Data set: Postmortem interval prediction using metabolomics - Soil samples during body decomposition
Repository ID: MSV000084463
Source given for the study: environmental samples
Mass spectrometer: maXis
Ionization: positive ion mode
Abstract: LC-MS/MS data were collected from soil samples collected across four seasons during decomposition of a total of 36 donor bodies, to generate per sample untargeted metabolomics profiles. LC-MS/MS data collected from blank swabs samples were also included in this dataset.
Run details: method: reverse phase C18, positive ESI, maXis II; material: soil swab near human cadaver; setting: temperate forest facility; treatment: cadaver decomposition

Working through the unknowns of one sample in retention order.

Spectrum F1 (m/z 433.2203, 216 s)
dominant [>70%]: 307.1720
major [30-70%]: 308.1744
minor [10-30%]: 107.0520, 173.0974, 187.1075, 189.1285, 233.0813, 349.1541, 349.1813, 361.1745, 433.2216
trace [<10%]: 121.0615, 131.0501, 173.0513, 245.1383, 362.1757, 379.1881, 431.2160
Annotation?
Likely formula C24H32O7 ([M+H]+, ion C24H33O7+). A better scan would help confirm this.
Annotated peaks: 131.0501: C9H7O+; 173.0974: C12H13O+; 189.1285: C13H17O+; 233.0813: C13H13O4+; 245.1383: C12H21O5+; 349.1813: C23H25O3+ (CH8O4 lost); 379.1881: C24H27O4+ (3 H2O lost); 433.2216: C24H33O7+ (precursor)

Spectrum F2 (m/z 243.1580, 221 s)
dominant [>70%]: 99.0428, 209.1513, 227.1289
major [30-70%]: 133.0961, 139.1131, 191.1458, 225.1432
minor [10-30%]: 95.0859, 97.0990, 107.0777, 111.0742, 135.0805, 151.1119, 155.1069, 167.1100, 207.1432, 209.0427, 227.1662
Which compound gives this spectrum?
Tentative composition C13H23O4+. Some main peaks are unassigned, so the spectrum may be mixed.

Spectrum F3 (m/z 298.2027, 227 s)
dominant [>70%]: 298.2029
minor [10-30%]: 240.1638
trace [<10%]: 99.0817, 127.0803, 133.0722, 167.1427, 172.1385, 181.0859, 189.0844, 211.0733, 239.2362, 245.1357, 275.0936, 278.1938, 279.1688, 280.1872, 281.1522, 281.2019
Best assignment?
Not annotated.

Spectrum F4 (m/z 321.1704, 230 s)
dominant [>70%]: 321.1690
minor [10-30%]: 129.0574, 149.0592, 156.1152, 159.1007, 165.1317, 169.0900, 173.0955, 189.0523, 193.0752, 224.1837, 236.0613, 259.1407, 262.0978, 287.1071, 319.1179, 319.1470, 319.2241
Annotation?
Mass differences fit C3H9N to 262.0978.

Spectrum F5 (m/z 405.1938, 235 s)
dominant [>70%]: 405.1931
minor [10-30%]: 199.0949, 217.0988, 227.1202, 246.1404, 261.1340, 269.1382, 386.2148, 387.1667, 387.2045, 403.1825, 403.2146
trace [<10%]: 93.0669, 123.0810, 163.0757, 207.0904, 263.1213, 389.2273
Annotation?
Unknown.

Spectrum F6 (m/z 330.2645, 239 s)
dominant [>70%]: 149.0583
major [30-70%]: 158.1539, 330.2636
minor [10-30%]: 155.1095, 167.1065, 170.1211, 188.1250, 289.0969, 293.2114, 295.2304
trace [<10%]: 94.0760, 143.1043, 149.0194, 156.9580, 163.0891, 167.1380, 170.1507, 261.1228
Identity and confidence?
Tentative composition C18H36NO4+. A better scan would help confirm this.
Annotated peaks: 149.0583: C9H9O2+; 158.1539: C9H20NO+; 167.1065: C10H15O2+; 330.2636: C18H36NO4+ (precursor)

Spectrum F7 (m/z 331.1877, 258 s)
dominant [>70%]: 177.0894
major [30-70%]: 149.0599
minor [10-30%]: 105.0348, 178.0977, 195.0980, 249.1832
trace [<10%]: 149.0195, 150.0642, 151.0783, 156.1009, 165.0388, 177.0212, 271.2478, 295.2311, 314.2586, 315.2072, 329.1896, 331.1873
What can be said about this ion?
Tentative composition C18H28NaO4+. A better scan would help confirm this.
Annotated peaks: 105.0348: C7H5O+; 149.0195: C6H6NaO3+; 149.0599: C9H9O2+; 195.0980: C9H16NaO3+; 331.1873: C18H28NaO4+ (precursor)

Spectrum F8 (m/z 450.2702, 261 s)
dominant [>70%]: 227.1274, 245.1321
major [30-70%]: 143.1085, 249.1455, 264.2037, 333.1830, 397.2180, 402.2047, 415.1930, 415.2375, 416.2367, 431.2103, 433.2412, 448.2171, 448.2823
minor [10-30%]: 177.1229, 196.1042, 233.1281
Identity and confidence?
Composition C21H40NO9+; not identified further. A better scan would help confirm this.

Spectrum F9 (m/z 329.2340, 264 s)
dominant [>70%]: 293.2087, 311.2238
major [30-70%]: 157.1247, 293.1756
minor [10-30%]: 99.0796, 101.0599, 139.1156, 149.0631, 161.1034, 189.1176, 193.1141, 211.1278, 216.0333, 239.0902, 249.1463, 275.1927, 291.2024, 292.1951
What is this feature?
Tentative composition C18H33O5+. A better scan would help confirm this. Some main peaks are unassigned, so the spectrum may be mixed.

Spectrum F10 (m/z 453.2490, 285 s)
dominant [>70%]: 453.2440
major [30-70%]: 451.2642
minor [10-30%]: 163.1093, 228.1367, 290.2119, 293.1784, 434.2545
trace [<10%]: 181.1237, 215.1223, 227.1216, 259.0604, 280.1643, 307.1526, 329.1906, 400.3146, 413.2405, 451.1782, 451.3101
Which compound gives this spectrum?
No confident match or formula.

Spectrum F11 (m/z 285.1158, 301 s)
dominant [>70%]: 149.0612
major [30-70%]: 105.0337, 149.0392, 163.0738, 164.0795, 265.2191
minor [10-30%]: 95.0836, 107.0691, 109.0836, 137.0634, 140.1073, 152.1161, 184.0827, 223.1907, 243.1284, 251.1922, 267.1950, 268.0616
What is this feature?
Mass differences fit C6H8O6 to 109.0836. Fragments with one fitting formula: 107.0691 C4H11O3+.

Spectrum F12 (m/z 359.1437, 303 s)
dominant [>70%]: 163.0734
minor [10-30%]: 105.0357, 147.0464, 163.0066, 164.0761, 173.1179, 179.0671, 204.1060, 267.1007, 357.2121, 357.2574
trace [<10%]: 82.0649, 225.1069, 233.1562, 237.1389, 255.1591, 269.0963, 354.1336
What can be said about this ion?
Tentative composition C20H23O6+. A better scan would help confirm this.
Annotated peaks: 163.0734: C10H11O2+; 173.1179: C9H17O3+; 267.1007: C17H15O3+ (C3H8O3 lost); 269.0963: C20H13O+ (H10O5 lost)

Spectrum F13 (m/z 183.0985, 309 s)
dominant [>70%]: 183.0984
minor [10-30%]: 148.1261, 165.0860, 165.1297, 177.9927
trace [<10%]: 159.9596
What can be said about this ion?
Tentative composition C6H11N6O+. A better scan would help confirm this.

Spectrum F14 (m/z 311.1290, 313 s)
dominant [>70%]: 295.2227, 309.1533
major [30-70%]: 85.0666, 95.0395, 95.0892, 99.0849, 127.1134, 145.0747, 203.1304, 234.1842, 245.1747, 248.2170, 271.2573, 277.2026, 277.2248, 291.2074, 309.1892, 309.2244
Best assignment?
Fragments with one fitting formula: 127.1134 C8H15O+, 85.0666 C5H9O+.

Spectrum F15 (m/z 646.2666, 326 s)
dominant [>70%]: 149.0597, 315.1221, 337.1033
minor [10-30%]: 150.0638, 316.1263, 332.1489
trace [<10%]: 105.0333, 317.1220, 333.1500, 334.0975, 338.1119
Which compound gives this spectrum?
[2M+NH4]+ of C18H18O5; best candidate, uncertain: Diethylene glycol dibenzoate, O=C(OCCOCCOC(=O)c1ccccc1)c1ccccc1. Another ion of the same compound would help confirm this.
Annotated peaks: 149.0597: C9H9O2+; 315.1221: C18H19O5+; 332.1489: C18H22NO5+

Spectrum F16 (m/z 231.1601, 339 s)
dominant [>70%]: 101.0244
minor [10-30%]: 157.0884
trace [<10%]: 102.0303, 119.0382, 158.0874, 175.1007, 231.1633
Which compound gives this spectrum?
[M+H]+ of C12H22O4, probably Dibutyl succinate, CCCCOC(=O)CCC(=O)OCCCC. Likely class: Fatty Acyls.
Annotated peaks: 101.0244: C4H5O3+
Candidates for C12H22O4 [M+H]+, with the chance of each: 0.82 Dibutyl succinate, CCCCOC(=O)CCC(=O)OCCCC; 0.18 not listed

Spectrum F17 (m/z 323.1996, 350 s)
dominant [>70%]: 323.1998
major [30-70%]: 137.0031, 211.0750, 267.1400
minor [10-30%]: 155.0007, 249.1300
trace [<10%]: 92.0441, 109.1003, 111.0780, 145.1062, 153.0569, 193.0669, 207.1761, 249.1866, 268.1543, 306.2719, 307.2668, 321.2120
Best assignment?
Tentative composition C15H32O5P+. A better scan would help confirm this.

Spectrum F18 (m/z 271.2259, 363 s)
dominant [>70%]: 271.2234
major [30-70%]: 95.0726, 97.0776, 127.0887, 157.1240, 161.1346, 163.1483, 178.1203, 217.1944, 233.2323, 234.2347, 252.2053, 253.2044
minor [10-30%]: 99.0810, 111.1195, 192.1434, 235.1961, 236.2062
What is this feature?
Tentative composition C16H31O3+. A better scan would help confirm this. Some main peaks are unassigned, so the spectrum may be mixed.

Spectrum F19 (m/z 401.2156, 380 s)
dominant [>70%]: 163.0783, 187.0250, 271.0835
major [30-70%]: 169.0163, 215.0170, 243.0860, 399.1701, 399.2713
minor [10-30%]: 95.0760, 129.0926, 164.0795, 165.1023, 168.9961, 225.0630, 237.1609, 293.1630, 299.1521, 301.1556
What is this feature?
Composition C20H33O8+; not identified further. A better scan would help confirm this. Some main peaks are unassigned, so the spectrum may be mixed.

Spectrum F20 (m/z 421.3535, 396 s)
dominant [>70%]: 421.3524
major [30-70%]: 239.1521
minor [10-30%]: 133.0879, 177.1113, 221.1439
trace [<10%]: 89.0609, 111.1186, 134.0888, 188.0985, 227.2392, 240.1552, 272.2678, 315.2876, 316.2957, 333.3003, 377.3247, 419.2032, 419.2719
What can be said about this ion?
Composition C23H49O6+; not identified further. A better scan would help confirm this.

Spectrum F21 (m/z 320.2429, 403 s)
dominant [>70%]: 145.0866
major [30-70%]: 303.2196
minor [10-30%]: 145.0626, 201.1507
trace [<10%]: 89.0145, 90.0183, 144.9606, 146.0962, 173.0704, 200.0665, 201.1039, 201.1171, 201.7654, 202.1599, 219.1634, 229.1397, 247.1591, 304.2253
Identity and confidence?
Likely formula C16H30O5 ([M+NH4]+, ion C16H34NO5+). A better scan would help confirm this.
Annotated peaks: 145.0866: C7H13O3+; 303.2196: C16H31O5+ (NH3 lost)

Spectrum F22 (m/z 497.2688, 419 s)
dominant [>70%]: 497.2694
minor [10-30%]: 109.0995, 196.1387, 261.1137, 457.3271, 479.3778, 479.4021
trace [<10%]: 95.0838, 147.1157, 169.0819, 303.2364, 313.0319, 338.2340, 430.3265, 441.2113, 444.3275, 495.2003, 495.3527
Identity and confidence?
Tentative composition C24H42NaO9+. Another ion of the same compound would help confirm this.

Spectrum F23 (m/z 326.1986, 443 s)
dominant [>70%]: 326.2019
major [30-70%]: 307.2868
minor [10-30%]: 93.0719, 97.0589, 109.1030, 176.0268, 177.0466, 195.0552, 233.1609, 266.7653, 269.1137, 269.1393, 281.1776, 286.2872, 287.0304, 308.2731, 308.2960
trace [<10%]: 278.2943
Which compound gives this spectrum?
Mass differences fit CH3NO to 281.1776. Fragments with one fitting formula: 109.1030 C8H13+.

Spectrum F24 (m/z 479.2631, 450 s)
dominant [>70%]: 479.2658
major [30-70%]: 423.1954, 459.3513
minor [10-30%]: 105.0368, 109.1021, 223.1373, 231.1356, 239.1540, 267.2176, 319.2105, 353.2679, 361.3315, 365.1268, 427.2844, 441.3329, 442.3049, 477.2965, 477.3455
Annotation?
Fragments with one fitting formula: 109.1021 C8H13+.

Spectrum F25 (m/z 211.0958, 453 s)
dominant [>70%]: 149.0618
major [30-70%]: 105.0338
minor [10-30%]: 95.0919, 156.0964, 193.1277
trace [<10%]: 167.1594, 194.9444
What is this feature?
Composition C11H15O4+; not identified further. A better scan would help confirm this. Some main peaks are unassigned, so the spectrum may be mixed.
